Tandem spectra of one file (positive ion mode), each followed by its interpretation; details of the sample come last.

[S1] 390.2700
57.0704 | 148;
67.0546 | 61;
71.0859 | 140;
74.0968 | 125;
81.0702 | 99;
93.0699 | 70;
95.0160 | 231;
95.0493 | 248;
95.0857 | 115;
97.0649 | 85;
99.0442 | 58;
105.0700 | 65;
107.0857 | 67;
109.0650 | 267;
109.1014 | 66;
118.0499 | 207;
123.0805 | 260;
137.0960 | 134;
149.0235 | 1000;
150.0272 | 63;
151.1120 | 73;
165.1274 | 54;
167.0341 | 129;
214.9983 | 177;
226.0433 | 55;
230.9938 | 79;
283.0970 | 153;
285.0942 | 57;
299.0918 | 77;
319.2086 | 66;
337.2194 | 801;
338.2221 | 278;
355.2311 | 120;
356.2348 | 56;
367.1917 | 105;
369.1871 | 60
Formula candidates: C20H40NO4S+, score 0.12. Mass differences fit H2O + NH3 to 355.2311. Low-mass fragments fit 118.0499 C4H8NO3+, 109.1014 C8H13+, 107.0857 C8H11+, 105.0700 C8H9+, 95.0857 C7H11+, 93.0699 C7H9+, 81.0702 C6H9+, 74.0968 C4H12N+, 71.0859 C5H11+, 67.0546 C5H7+, 57.0704 C4H9+. It comes off at 185 s.

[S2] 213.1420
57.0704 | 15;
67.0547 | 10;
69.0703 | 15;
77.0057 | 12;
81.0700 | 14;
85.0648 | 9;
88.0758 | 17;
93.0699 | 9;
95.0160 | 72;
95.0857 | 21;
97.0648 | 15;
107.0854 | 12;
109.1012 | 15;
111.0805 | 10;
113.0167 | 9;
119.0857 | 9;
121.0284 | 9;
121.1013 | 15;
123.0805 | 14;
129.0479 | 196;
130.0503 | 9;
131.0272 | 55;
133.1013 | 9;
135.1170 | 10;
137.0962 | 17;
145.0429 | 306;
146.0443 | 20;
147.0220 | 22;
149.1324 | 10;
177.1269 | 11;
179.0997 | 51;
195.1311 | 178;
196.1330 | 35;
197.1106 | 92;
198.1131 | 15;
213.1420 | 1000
Mass differences fit H2O to 195.1311. Low-mass fragments fit 121.1013 C9H13+, 95.0857 C7H11+, 69.0703 C5H9+. It comes off at 186 s.

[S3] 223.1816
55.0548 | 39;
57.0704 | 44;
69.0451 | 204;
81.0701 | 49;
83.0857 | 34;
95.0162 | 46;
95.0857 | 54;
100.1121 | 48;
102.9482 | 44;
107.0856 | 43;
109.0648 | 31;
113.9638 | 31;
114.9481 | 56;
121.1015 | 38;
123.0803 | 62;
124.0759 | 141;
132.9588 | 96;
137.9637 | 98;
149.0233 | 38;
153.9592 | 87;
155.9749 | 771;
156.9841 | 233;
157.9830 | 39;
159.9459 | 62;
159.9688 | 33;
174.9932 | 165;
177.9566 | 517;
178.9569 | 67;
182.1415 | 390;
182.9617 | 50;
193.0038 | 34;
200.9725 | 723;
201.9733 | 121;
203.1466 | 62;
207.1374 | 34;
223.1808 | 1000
Low-mass fragments fit 107.0856 C8H11+, 100.1121 C6H14N+, 95.0857 C7H11+, 81.0701 C6H9+, 69.0451 C3H5N2+, 57.0704 C4H9+, 55.0548 C4H7+. It comes off at 187 s.

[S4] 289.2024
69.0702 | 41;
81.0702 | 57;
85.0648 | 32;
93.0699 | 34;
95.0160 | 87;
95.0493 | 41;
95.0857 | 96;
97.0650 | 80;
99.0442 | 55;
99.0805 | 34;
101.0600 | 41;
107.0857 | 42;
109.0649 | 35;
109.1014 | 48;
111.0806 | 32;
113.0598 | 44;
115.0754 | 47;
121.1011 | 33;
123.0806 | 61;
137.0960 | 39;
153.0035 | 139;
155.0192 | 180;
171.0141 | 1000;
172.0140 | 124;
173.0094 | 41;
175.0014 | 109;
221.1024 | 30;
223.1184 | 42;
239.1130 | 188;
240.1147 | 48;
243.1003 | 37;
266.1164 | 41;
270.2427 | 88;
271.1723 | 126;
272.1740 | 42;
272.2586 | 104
Low-mass fragments fit 95.0857 C7H11+, 81.0702 C6H9+. It comes off at 187 s.

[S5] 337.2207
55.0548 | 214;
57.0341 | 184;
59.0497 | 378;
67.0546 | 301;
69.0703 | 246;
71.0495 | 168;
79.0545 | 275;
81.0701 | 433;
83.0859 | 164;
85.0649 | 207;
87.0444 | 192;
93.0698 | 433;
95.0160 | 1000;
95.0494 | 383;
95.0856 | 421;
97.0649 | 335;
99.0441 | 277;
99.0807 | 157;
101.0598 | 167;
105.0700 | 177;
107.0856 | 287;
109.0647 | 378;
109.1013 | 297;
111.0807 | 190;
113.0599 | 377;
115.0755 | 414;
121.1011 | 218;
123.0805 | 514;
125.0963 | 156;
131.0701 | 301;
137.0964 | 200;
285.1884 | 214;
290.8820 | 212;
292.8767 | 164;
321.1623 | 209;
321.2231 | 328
Formula candidates: C20H33O2S+, score 0.60. If C20H33O2S+: assigned ions: 285.1884 C16H29O2S+, 137.0964 C9H13O+, 125.0963 C8H13O+, 123.0805 C8H11O+, 121.1011 C9H13+, 115.0755 C6H11O2+, 113.0599 C6H9O2+, 111.0807 C7H11O+, 109.1013 C8H13+, 109.0647 C7H9O+, 107.0856 C8H11+, 105.0700 C8H9+, 101.0598 C5H9O2+, 99.0807 C6H11O+, 99.0441 C5H7O2+, 97.0649 C6H9O+, 95.0856 C7H11+, 95.0494 C6H7O+, 95.0160 C2H7O2S+, 93.0698 C7H9+, 87.0444 C4H7O2+, 85.0649 C5H9O+, 83.0859 C6H11+, 81.0701 C6H9+, 79.0545 C6H7+, 71.0495 C4H7O+, 69.0703 C5H9+, 67.0546 C5H7+, 59.0497 C3H7O+, 57.0341 C3H5O+, 55.0548 C4H7+. It comes off at 187 s.

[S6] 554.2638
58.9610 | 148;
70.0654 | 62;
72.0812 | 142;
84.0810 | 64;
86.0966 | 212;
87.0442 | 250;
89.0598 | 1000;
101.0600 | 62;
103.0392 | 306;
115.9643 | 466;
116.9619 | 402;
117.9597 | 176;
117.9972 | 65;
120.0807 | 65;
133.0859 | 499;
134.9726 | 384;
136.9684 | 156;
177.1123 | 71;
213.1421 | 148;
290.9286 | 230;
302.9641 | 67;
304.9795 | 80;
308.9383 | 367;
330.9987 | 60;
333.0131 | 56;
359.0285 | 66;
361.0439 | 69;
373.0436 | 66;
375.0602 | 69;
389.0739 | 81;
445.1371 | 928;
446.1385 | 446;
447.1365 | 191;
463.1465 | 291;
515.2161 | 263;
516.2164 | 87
Low-mass fragments fit 120.0807 C8H10N+, 103.0392 C4H7O3+, 89.0598 C4H9O2+, 87.0442 C4H7O2+, 86.0966 C5H12N+, 84.0810 C5H10N+, 72.0812 C4H10N+, 70.0654 C4H8N+. It comes off at 188 s.

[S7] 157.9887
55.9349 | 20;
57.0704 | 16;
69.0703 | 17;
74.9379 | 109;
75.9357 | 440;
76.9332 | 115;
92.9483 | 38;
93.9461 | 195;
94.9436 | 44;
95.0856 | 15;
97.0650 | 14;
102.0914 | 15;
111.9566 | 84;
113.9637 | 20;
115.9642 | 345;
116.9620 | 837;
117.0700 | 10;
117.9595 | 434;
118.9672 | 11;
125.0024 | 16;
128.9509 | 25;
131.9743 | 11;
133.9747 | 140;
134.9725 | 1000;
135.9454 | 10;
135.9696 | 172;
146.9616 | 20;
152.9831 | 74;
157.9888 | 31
Reads as inorganic or metal-containing ion. It comes off at 190 s.

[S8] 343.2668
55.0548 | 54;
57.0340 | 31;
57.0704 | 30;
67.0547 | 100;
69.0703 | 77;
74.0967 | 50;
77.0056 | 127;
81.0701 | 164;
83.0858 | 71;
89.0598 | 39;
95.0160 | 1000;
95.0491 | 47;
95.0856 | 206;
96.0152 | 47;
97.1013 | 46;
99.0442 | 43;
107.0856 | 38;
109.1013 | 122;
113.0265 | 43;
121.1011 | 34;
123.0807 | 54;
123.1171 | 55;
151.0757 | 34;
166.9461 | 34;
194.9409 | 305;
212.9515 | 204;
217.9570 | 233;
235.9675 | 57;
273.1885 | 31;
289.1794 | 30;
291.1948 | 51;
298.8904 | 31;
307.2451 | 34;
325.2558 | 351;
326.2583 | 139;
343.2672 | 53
Mass differences fit H2O to 325.2558. Low-mass fragments fit 123.1171 C9H15+, 109.1013 C8H13+, 95.0856 C7H11+, 83.0858 C6H11+, 81.0701 C6H9+, 74.0967 C4H12N+, 69.0703 C5H9+, 67.0547 C5H7+, 55.0548 C4H7+. It comes off at 190 s.

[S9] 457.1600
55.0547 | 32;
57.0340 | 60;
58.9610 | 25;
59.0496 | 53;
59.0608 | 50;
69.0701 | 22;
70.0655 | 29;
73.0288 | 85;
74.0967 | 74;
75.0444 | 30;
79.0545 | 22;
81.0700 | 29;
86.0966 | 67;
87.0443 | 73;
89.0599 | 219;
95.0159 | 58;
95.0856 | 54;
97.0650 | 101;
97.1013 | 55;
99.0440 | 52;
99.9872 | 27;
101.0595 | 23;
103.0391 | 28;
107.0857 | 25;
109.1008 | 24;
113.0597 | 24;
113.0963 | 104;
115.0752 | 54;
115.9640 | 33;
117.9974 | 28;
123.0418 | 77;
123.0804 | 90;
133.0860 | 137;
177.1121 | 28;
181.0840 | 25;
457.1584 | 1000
Low-mass fragments fit 109.1008 C8H13+, 107.0857 C8H11+, 103.0391 C4H7O3+, 97.1013 C7H13+, 95.0856 C7H11+, 89.0599 C4H9O2+, 87.0443 C4H7O2+, 86.0966 C5H12N+, 81.0700 C6H9+, 79.0545 C6H7+, 75.0444 C3H7O2+, 74.0967 C4H12N+, 73.0288 C3H5O2+, 70.0655 C4H8N+, 69.0701 C5H9+, 59.0608 C2H7N2+, 59.0496 C3H7O+, 57.0340 C3H5O+, 55.0547 C4H7+. It comes off at 191 s.

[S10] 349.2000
55.0548 | 46 [C4H7+];
57.0340 | 33 [C3H5O+];
67.0547 | 44 [C5H7+];
69.0704 | 44 [C5H9+];
71.0495 | 48 [C4H7O+];
74.0968 | 112;
79.0546 | 41 [C6H7+];
81.0701 | 51 [C6H9+];
85.0651 | 43 [C5H9O+];
93.0700 | 44 [C7H9+];
95.0161 | 82;
95.0492 | 56 [C6H7O+];
95.0858 | 88 [C7H11+];
97.0650 | 81 [C6H9O+];
99.0441 | 47 [C5H7O2+];
101.0600 | 37 [C5H9O2+];
107.0856 | 45 [C8H11+];
109.0649 | 81 [C7H9O+];
109.1015 | 35 [C8H13+];
111.0804 | 42 [C7H11O+];
113.0598 | 91 [C6H9O2+];
115.0756 | 20 [C6H11O2+];
119.0852 | 24 [C9H11+];
121.1010 | 34 [C9H13+];
123.0417 | 36;
123.0805 | 83 [C8H11O+];
125.0963 | 31 [C8H13O+];
133.1015 | 33 [C10H13+];
171.0140 | 111;
223.1172 | 33;
239.1140 | 38;
291.1564 | 72;
307.2124 | 62;
308.2143 | 31;
331.1892 | 35 [C20H27O4+];
349.1994 | 1000 [C20H29O5+ precursor]
Best ion formula, uncertain: C20H29O5+. The call may need more than this one scan. It comes off at 191 s.

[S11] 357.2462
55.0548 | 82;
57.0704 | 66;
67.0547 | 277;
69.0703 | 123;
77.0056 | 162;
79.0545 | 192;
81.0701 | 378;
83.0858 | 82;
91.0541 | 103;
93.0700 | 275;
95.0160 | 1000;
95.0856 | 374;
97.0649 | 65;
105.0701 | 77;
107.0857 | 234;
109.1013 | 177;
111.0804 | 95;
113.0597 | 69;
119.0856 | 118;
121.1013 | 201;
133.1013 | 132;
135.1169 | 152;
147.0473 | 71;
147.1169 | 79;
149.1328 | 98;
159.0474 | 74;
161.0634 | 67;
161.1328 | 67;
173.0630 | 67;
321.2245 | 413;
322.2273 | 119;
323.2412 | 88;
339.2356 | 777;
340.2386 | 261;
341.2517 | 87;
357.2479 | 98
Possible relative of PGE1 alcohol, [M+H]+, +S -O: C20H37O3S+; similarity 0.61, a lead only. Formula candidates: C20H37O3S+, score 0.74. If C20H37O3S+: peaks explained: 339.2356 C20H35O2S+, 321.2245 C20H33OS+, 173.0630 C8H13O2S+, 161.1328 C12H17+, 161.0634 C7H13O2S+, 159.0474 C7H11O2S+, 149.1328 C11H17+, 147.1169 C11H15+, 147.0473 C6H11O2S+, 135.1169 C10H15+, 133.1013 C10H13+, 121.1013 C9H13+, 119.0856 C9H11+, 113.0597 C6H9O2+, 111.0804 C7H11O+, 109.1013 C8H13+, 107.0857 C8H11+, 105.0701 C8H9+, 97.0649 C6H9O+, 95.0856 C7H11+, 95.0160 C2H7O2S+, 93.0700 C7H9+, 91.0541 C7H7+, 83.0858 C6H11+, 81.0701 C6H9+, 79.0545 C6H7+, 77.0056 C2H5OS+, 69.0703 C5H9+, 67.0547 C5H7+, 57.0704 C4H9+, 55.0548 C4H7+. Mass differences fit H2O to 339.2356, 2 H2O to 321.2245. It comes off at 194 s.

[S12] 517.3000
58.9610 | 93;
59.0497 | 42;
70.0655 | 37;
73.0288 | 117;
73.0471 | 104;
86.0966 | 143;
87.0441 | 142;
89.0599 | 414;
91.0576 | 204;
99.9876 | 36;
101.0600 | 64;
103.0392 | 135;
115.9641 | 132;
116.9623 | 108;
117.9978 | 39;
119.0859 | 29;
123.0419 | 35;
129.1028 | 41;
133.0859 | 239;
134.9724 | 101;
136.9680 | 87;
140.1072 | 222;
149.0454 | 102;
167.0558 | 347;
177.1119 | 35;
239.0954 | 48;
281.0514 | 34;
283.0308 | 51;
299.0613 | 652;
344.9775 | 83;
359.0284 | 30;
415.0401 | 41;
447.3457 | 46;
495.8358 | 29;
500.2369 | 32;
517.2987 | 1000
Low-mass fragments fit 129.1028 C6H13N2O+, 103.0392 C4H7O3+, 101.0600 C5H9O2+, 89.0599 C4H9O2+, 87.0441 C4H7O2+, 86.0966 C5H12N+, 73.0288 C3H5O2+, 70.0655 C4H8N+, 59.0497 C3H7O+. It comes off at 194 s.

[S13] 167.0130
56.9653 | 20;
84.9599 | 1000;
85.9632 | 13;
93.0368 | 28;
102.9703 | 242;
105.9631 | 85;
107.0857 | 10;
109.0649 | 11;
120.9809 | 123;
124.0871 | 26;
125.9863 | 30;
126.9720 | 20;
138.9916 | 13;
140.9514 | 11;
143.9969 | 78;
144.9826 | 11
Reads as calcium adduct ion (CaC5H7N2O2+). It comes off at 194 s.

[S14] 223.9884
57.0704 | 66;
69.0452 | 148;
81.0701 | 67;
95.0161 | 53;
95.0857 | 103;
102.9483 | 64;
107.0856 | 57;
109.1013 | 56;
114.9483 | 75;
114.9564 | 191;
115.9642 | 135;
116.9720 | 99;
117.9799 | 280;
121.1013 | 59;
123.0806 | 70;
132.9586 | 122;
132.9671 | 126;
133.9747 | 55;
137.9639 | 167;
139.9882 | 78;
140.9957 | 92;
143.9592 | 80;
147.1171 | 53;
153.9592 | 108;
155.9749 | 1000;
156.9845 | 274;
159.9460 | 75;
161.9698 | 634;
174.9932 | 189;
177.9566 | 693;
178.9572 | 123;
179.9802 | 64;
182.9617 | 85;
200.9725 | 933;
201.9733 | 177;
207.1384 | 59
Reads as inorganic or metal-containing ion. It comes off at 195 s.

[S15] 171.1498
55.0548 | 132 [C4H7+];
57.0341 | 71 [C3H5O+];
57.0704 | 92 [C4H9+];
59.0497 | 69 [C3H7O+];
67.0546 | 61 [C5H7+];
69.0703 | 197 [C5H9+];
71.0496 | 75 [C4H7O+];
71.0860 | 52 [C5H11+];
72.0448 | 469 [C3H6NO+];
79.0547 | 51 [C6H7+];
81.0702 | 86 [C6H9+];
83.0858 | 229 [C6H11+];
84.9599 | 42;
85.0651 | 48 [C5H9O+];
88.9527 | 236;
89.0711 | 699 [C3H9N2O+];
93.0701 | 99 [C7H9+];
95.0857 | 161 [C7H11+];
97.0649 | 94 [C6H9O+];
99.0806 | 65 [C6H11O+];
106.9633 | 60;
107.0858 | 102 [C8H11+];
108.9612 | 60;
109.1016 | 98 [C8H13+];
109.9588 | 319;
111.0806 | 129 [C7H11O+];
113.0599 | 38;
122.0192 | 68;
125.0962 | 72 [C8H13O+];
135.1168 | 84;
148.9668 | 59;
148.9794 | 73;
150.0145 | 170;
153.0915 | 50;
153.1276 | 43;
171.1495 | 1000 [C9H19N2O+ precursor]
C9H19N2O+; most likely C9H18N2O as [M+H]+. No structure assigned. It comes off at 196 s.

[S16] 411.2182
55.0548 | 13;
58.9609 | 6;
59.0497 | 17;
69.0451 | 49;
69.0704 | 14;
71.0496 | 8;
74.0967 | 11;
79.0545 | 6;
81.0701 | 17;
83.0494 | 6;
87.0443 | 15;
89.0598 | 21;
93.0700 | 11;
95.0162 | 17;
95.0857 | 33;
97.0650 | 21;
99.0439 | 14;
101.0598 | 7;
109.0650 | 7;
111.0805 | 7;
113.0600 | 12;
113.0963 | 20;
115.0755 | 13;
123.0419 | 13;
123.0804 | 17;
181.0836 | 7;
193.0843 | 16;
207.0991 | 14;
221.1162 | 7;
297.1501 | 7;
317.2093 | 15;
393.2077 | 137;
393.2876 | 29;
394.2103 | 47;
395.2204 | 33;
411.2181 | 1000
Mass differences fit H2O to 393.2077. Low-mass fragments fit 95.0857 C7H11+, 93.0700 C7H9+, 89.0598 C4H9O2+, 87.0443 C4H7O2+, 81.0701 C6H9+, 74.0967 C4H12N+, 71.0496 C4H7O+, 69.0704 C5H9+, 69.0451 C3H5N2+, 59.0497 C3H7O+, 55.0548 C4H7+. It comes off at 196 s.

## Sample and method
MS platform: Q Exactive
Preparation in this study: Thermo Vanquish UHPLC coupled to Q Exactive, data-dependent acquisition, positive ionisation mode.
Method: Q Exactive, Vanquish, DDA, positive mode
Data set: cyclic peptide 94NPD2 - positive mode
Repository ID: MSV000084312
